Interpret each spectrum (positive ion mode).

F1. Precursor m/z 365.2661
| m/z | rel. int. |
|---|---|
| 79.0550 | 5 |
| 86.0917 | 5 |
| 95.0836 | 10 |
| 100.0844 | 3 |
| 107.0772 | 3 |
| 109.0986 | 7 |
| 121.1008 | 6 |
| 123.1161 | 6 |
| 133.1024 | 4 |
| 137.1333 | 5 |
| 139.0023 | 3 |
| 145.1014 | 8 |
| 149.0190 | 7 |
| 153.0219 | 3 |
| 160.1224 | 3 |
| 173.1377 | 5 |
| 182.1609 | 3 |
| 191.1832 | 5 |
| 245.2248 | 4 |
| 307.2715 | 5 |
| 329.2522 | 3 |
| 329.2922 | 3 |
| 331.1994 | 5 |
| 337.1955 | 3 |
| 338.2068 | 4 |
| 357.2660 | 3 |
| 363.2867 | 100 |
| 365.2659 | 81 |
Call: Best ion formula, uncertain: C20H38NaO4+. This ion alone may not settle the call. Elutes at 9.5 min.

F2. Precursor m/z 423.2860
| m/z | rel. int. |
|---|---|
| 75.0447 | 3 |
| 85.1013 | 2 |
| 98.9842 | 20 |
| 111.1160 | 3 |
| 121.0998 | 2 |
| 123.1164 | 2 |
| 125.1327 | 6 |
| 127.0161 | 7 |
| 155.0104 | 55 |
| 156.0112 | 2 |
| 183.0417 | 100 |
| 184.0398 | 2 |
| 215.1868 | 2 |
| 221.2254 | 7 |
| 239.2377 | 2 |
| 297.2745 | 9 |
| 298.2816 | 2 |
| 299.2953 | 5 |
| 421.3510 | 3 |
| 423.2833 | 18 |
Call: Best ion formula, uncertain: C21H44O6P+. A better scan would help confirm this. Elutes at 9.6 min.
Assigned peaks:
98.9842: H4O4P+
125.1327: C9H17+
127.0161: C2H8O4P+
155.0104: C3H8O5P+
183.0417: C5H12O5P+
221.2254: C16H29+
299.2953: C19H39O2+
423.2833: C21H44O6P+ (precursor)

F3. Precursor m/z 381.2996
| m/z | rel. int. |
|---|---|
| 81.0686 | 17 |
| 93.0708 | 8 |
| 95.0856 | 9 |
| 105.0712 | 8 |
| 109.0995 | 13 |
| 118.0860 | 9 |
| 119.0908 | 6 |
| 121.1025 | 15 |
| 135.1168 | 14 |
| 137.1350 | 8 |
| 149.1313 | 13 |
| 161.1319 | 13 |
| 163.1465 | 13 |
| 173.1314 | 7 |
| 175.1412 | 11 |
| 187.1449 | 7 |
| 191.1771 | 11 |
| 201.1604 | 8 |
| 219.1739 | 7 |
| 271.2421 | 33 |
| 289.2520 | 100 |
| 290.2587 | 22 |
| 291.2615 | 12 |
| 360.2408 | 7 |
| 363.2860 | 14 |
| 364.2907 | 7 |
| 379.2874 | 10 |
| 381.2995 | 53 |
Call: Composition C23H41O4+; not identified further. A better scan would help confirm this. Elutes at 9.6 min.
Assigned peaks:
95.0856: C7H11+
135.1168: C10H15+
161.1319: C12H17+
173.1314: C13H17+
219.1739: C15H23O+
271.2421: C20H31+
289.2520: C20H33O+ loss of C3H8O3
381.2995: C23H41O4+ (precursor)

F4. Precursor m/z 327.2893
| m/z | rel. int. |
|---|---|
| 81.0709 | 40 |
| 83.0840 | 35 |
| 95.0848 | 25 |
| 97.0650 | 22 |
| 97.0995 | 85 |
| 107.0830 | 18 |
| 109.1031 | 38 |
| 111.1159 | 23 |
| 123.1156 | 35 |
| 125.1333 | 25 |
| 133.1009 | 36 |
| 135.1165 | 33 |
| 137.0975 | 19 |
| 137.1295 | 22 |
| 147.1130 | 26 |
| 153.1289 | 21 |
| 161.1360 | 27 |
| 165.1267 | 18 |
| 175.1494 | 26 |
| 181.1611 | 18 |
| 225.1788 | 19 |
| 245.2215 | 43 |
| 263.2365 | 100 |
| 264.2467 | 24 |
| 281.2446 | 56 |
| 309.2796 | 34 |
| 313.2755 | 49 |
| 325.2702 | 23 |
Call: Precursor loses H2O to 309.2796. Small ions: 97.0650 C6H9O+, 95.0848 C7H11+. No confident formula. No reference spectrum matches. Elutes at 9.6 min.

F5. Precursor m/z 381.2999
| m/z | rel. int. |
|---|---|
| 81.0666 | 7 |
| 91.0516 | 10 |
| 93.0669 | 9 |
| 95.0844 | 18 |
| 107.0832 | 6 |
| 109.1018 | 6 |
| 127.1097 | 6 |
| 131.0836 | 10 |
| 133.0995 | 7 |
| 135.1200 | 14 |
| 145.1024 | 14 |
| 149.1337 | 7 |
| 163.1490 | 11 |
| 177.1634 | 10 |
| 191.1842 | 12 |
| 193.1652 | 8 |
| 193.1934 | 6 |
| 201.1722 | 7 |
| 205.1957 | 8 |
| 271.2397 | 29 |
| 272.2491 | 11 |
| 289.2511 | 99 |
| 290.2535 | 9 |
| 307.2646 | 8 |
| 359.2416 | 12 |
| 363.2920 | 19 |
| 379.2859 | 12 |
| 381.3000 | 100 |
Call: Likely the lipid MG 20:3 (C23H40O4, [M+H]+). Elutes at 9.6 min.
Assigned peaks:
95.0844: C7H11+
109.1018: C8H13+
163.1490: C12H19+
177.1634: C13H21+
205.1957: C15H25+
272.2491: C20H32+•
289.2511: C20H33O+ loss of C3H8O3
381.3000: C23H41O4+ (precursor)

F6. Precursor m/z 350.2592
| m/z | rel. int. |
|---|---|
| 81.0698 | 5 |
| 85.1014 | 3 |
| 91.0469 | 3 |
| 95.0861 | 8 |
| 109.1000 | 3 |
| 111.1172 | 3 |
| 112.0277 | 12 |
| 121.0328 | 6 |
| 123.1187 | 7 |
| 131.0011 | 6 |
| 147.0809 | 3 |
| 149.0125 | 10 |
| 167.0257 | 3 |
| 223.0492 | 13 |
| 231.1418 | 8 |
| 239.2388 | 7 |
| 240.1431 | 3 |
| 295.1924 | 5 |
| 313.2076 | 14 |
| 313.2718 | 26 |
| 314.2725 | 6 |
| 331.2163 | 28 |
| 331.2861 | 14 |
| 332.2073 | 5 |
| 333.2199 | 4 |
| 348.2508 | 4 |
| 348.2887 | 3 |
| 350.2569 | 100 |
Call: Small ions: 111.1172 C8H15+, 95.0861 C7H11+, 85.1014 C6H13+, 81.0698 C6H9+. No confident formula. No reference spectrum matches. Elutes at 9.5 min.

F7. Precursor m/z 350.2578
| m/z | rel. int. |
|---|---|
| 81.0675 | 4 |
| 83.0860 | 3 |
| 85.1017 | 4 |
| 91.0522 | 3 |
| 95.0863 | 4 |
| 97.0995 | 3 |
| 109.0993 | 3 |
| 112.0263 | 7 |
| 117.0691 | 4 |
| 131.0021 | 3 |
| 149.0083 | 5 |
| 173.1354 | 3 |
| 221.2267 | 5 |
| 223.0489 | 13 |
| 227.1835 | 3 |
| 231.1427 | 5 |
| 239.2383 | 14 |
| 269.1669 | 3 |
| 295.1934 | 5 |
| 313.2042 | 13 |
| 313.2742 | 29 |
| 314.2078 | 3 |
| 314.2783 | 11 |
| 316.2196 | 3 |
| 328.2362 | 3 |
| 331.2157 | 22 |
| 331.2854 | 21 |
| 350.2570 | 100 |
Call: Small ions: 117.0691 C9H9+, 85.1017 C6H13+, 83.0860 C6H11+. No confident formula. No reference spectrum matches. Elutes at 9.6 min.

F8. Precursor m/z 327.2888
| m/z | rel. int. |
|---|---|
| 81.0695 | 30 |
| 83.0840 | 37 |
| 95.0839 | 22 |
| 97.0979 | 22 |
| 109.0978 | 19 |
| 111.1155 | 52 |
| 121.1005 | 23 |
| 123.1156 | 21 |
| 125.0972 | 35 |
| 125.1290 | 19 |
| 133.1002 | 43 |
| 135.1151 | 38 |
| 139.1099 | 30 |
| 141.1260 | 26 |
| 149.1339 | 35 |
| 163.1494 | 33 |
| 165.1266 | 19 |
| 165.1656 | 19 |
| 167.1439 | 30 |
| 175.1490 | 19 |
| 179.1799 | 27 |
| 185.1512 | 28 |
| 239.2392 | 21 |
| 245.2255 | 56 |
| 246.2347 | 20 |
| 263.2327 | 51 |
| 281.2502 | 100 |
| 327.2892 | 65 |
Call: Composition C20H39O3+; not identified further. A better scan would help confirm this. Elutes at 9.6 min.

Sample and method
Sample origin: Mus musculus
Instrument: maXis
Preparation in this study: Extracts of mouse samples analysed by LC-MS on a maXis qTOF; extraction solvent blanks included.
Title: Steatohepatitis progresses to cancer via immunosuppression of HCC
